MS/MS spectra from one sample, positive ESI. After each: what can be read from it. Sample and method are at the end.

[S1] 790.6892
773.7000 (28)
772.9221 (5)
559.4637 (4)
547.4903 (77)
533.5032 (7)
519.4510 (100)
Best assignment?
The ion is C49H92NO6+. A better scan would help confirm this. Elutes at 26.2 min.

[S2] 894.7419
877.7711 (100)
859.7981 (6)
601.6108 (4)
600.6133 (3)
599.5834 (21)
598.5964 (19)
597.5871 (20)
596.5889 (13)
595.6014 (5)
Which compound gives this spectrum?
Tentative composition C57H98NO6+. The selected precursor is its M+2 isotope peak. Elutes at 26.2 min.

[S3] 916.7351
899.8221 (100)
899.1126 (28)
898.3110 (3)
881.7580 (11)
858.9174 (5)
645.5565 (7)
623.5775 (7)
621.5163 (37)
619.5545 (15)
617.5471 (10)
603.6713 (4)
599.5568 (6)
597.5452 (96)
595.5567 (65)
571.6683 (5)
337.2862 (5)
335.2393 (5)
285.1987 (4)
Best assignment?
Tentative composition C59H98NO6+. Elutes at 26.2 min.

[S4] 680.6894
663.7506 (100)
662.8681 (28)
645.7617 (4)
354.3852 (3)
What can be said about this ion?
Reads as inorganic or metal-containing ion. Estimated probability 0.65. Elutes at 26.2 min.

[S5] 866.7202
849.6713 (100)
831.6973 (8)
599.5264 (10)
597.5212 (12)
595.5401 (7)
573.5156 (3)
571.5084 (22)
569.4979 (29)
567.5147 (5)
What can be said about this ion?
Tentative composition C55H96NO6+. A better scan would help confirm this. Some main peaks are unassigned, so the spectrum may be mixed. Elutes at 26.2 min.

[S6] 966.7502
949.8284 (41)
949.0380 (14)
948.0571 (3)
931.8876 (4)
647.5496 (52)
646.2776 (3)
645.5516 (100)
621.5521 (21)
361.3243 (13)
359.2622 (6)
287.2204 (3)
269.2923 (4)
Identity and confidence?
Tentative composition C63H100NO6+. Elutes at 26.2 min.

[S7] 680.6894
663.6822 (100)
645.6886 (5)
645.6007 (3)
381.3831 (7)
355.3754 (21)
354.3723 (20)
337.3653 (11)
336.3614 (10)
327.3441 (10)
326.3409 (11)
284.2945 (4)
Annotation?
The ion is C44H90NO3+. Elutes at 26.2 min.

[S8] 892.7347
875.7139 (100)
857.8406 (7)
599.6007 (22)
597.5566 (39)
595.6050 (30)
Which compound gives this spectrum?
Tentative composition C57H98NO6+. Elutes at 26.2 min.

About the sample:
Source given for the study: soil microbial community
Instrument: LTQ Orbitrap Velos Pro
Method: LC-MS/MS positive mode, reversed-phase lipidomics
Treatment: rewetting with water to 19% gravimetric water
Time: 90 min after wet-up
Material: arid grassland soil
Title: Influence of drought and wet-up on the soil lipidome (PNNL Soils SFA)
Keywords: soil lipidomics, drought, wet-up
